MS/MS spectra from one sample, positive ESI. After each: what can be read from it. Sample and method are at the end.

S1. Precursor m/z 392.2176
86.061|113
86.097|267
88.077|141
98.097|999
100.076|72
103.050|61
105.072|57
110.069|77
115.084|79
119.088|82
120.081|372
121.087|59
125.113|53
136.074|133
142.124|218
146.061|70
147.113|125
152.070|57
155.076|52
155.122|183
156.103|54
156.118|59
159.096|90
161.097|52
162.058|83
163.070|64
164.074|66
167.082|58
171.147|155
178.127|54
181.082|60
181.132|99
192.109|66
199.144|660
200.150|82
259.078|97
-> Ion formula probably C20H30N3O5+. Observed at 3.5 min.
Assigned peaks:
- 199.144: C10H19N2O2+ (loss of C10H11NO3)
- 181.132: C10H17N2O+
- 181.082: C5H13N2O5+
- 167.082: C8H11N2O2+
- 161.097: C11H13O+
- 152.070: C8H10NO2+
- 147.113: C6H15N2O2+
- 146.061: C9H8NO+
- 120.081: C8H10N+
- 103.050: C3H7N2O2+
- 100.076: C5H10NO+
- 98.097: C6H12N+
- 88.077: C4H10NO+
- 86.097: C5H12N+
- 86.061: C4H8NO+

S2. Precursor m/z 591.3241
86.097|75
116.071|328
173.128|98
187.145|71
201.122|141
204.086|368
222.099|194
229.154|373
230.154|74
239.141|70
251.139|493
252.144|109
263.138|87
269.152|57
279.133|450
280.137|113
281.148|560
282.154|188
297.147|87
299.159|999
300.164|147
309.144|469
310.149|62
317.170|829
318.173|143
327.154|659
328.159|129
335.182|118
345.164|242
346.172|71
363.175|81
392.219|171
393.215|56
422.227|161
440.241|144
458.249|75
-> Likely formula C26H46N4O11 ([M+H]+, ion C26H47N4O11+). Observed at 3.6 min.
Assigned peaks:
- 458.249: C21H36N3O8+ (loss of C5H11NO3)
- 440.241: C21H34N3O7+ (loss of C5H13NO4)
- 392.219: C22H32O6+•
- 363.175: C15H27N2O8+
- 346.172: C12H28NO10+
- 345.164: C15H25N2O7+
- 335.182: C14H27N2O7+
- 327.154: C15H23N2O6+
- 317.170: C14H25N2O6+
- 309.144: C15H21N2O5+
- 299.159: C14H23N2O5+
- 297.147: C19H21O3+
- 281.148: C14H21N2O4+
- 279.133: C14H19N2O4+
- 269.152: C18H21O2+
- 263.138: C14H19N2O3+
- 251.139: C13H19N2O3+
- 230.154: C15H20NO+
- 229.154: C11H21N2O3+
- 222.099: C11H14N2O3+•
- 204.086: C8H14NO5+
- 201.122: C9H17N2O3+
- 187.145: C9H19N2O2+
- 173.128: C8H17N2O2+
- 116.071: C5H10NO2+
- 86.097: C5H12N+

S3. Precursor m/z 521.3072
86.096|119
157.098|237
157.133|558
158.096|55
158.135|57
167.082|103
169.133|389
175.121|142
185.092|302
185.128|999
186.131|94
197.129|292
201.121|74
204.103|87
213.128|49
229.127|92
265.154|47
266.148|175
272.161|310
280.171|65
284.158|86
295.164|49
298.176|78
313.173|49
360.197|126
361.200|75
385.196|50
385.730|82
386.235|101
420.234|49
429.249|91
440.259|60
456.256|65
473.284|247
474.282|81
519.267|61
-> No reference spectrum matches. No confident formula. Fragments with one fitting formula: 158.096 C11H12N+, 86.096 C5H12N+. Observed at 3.5 min.

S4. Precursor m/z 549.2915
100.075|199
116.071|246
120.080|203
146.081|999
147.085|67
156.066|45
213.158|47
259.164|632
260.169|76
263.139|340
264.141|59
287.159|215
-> Ion formula probably C27H41N4O8+. Observed at 3.7 min.
Assigned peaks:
- 287.159: C13H23N2O5+
- 263.139: C14H19N2O3+
- 259.164: C12H23N2O4+
- 156.066: C7H10NO3+
- 146.081: C6H12NO3+
- 120.080: C8H10N+
- 116.071: C5H10NO2+
- 100.075: C5H10NO+

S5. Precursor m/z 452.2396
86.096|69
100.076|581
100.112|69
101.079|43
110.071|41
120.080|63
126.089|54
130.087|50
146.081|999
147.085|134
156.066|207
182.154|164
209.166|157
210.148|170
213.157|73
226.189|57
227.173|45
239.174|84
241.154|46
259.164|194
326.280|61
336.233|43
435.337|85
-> Likely formula C22H33N3O7 ([M+H]+, ion C22H34N3O7+). Likely class: Carboxylic acids and derivatives. This scan alone may not settle the call. Observed at 3.6 min.
Assigned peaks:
- 259.164: C12H23N2O4+ (loss of C10H11NO3)
- 241.154: C12H21N2O3+
- 239.174: C13H23N2O2+
- 210.148: C12H20NO2+
- 209.166: C12H21N2O+
- 182.154: C11H20NO+
- 156.066: C7H10NO3+
- 146.081: C6H12NO3+
- 130.087: C6H12NO2+
- 120.080: C8H10N+
- 110.071: C5H8N3+
- 100.112: C6H14N+
- 100.076: C5H10NO+
- 86.096: C5H12N+

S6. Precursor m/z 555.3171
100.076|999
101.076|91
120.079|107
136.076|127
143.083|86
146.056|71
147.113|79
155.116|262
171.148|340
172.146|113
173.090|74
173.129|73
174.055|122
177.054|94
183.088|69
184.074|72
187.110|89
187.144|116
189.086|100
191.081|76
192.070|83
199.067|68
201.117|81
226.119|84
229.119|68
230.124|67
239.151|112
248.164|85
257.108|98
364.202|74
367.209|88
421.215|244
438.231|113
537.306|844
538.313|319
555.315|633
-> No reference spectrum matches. No confident formula. Losses from the precursor: H2O to 537.306. Fragments with one fitting formula: 136.076 C8H10NO+. Observed at 3.2 min.

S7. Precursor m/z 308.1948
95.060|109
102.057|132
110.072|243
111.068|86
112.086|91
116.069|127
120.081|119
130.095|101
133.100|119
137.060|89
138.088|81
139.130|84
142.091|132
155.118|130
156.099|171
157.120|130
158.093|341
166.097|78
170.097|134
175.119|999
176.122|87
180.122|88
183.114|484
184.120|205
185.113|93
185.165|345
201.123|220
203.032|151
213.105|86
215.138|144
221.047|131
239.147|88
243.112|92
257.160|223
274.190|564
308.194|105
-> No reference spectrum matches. No confident formula. Fragments with one fitting formula: 155.118 C8H15N2O+, 95.060 C5H7N2+. Observed at 3.1 min.

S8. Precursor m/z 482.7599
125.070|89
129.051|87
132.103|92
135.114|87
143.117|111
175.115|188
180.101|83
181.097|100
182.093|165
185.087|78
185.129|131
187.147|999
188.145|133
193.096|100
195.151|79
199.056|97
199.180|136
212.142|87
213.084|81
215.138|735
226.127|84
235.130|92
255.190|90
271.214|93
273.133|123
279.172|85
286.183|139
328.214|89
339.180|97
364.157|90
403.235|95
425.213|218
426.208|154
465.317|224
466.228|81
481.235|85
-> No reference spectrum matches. No confident formula. Fragments with one fitting formula: 132.103 C6H14NO2+. Observed at 3.6 min.

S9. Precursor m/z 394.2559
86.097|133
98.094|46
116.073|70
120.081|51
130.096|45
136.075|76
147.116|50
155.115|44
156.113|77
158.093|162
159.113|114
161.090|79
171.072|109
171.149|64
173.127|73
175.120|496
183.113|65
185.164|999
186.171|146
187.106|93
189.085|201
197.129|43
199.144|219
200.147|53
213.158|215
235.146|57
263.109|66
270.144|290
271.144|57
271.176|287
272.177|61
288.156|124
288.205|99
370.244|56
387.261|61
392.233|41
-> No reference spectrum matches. No confident formula. Fragments with one fitting formula: 156.113 C7H14N3O+, 120.081 C8H10N+, 86.097 C5H12N+. Observed at 3.5 min.

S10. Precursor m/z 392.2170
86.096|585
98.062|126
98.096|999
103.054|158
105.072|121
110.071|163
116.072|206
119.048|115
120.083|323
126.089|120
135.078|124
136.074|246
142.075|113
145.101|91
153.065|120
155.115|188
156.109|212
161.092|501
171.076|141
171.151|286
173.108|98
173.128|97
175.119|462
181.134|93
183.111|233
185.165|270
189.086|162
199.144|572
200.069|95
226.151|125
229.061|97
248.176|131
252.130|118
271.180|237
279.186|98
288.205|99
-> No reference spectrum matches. No confident formula. Fragments with one fitting formula: 171.076 C7H11N2O3+, 145.101 C11H13+, 110.071 C5H8N3+, 103.054 C8H7+, 98.096 C6H12N+, 86.096 C5H12N+. Observed at 3.5 min.

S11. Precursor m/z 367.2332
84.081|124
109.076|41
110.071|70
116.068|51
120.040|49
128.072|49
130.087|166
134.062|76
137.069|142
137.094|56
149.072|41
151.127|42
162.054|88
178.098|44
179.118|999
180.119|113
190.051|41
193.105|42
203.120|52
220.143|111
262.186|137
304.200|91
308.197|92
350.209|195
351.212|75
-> Likely formula C18H30N4O4 ([M+H]+, ion C18H31N4O4+). Observed at 3.0 min.
Assigned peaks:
- 308.197: C16H26N3O3+ (loss of C2H5NO)
- 304.200: C17H26N3O2+ (loss of CH5NO2)
- 220.143: C12H18N3O+ (loss of C6H13NO3)
- 179.118: C10H15N2O+ (loss of C8H16N2O3)
- 178.098: C9H12N3O+ (loss of C9H19NO3)
- 162.054: C9H8NO2+
- 110.071: C5H8N3+
- 109.076: C6H9N2+
- 84.081: C5H10N+

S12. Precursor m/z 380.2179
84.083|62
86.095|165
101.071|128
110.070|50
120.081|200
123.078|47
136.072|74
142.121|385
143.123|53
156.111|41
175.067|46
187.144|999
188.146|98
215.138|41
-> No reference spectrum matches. No confident formula. Fragments with one fitting formula: 120.081 C8H10N+, 101.071 C4H9N2O+, 86.095 C5H12N+. Observed at 3.6 min.

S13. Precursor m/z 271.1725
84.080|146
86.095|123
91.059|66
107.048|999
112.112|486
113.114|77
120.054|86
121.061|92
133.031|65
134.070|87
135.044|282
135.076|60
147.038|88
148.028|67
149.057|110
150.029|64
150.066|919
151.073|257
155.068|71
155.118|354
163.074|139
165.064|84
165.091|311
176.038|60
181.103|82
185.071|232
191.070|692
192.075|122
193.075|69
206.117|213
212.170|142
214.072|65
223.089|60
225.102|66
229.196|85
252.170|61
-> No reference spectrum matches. No confident formula. Fragments with one fitting formula: 112.112 C7H14N+, 86.095 C5H12N+. Observed at 3.8 min.

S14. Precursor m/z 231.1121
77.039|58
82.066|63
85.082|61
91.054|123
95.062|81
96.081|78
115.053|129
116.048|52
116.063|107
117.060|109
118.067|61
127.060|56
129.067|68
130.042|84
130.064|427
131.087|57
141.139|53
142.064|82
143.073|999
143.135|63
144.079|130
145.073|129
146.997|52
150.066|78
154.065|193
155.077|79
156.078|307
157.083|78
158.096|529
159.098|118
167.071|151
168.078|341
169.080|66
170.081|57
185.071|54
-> [M+H]+ of C13H14N2O2; a weak lead is Tetrahydroharman-3-carboxylic acid, CC1NC(C(=O)O)Cc2c1[nH]c1ccccc21 or something close to it. Likely class: Harmala alkaloids. This scan alone may not settle the call. Observed at 3.0 min.
Assigned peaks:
- 185.071: C11H9N2O+ (loss of C2H6O)
- 158.096: C11H12N+ (loss of C2H3NO2)
- 154.065: C11H8N+ (loss of C2H7NO2)
- 143.073: C10H9N+•
- 130.064: C9H8N+ (loss of C4H7NO2)
- 96.081: C6H10N+ (loss of C7H5NO2)
- 91.054: C7H7+ (loss of C6H8N2O2)
- 82.066: C5H8N+ (loss of C8H7NO2)
- 77.039: C6H5+ (loss of C7H10N2O2)
Candidates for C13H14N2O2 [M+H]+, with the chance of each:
- Tetrahydroharman-3-carboxylic acid, CC1NC(C(=O)O)Cc2c1[nH]c1ccccc21 44%
- CC1c2c([nH]c3ccccc23)CNC1C(=O)O 5%
- CC1NCC(C(=O)O)c2c1[nH]c1ccccc21 4%
- none of these 47%

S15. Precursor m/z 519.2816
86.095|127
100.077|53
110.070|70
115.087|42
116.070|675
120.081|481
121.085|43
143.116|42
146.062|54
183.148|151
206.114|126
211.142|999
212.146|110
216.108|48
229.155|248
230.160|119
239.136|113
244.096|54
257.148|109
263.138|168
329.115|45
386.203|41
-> Likely formula C26H38N4O7 ([M+H]+, ion C26H39N4O7+). Likely class: Carboxylic acids and derivatives. Observed at 3.7 min.
Assigned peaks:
- 329.115: C17H17N2O5+ (loss of C9H22N2O2)
- 263.138: C14H19N2O3+
- 257.148: C12H21N2O4+
- 244.096: C14H14NO3+
- 229.155: C11H21N2O3+
- 206.114: C7H16N3O4+
- 183.148: C10H19N2O+
- 120.081: C8H10N+
- 116.070: C5H10NO2+
- 115.087: C5H11N2O+

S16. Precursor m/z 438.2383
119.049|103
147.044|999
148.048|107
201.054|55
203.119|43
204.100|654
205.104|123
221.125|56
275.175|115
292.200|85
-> [M+H]+ of C25H31N3O4, probably Dicoumaroyl Spermidine, O=C(C=Cc1ccc(O)cc1)NCCCCNCCCNC(=O)C=Cc1ccc(O)cc1. Observed at 3.7 min.
Assigned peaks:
- 292.200: C16H26N3O2+ (loss of C9H6O2)
- 275.175: C16H23N2O2+ (loss of C9H9NO2)
- 201.054: C12H9O3+
- 147.044: C9H7O2+ coumaroyl acylium
- 119.049: C8H7O+ from *C=Cc1ccc(O)cc1
Candidates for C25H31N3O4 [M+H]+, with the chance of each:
- Dicoumaroyl Spermidine, O=C(C=Cc1ccc(O)cc1)NCCCCNCCCNC(=O)C=Cc1ccc(O)cc1 77%
- O=C1CC(c2ccc(O)cc2)NCCCN(C(=O)C=Cc2ccc(O)cc2)CCCCN1 7%
- none of these 16%

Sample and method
Species: Mus musculus
Acquired on: maXis
Study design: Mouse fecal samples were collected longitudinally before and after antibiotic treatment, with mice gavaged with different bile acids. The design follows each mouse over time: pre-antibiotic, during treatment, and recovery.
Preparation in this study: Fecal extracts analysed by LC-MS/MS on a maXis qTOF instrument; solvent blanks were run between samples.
Method: maXis qTOF, LC-MS/MS
Time: before antibiotics
Treatment: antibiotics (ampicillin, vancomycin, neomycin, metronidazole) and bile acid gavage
Material: feces
Project: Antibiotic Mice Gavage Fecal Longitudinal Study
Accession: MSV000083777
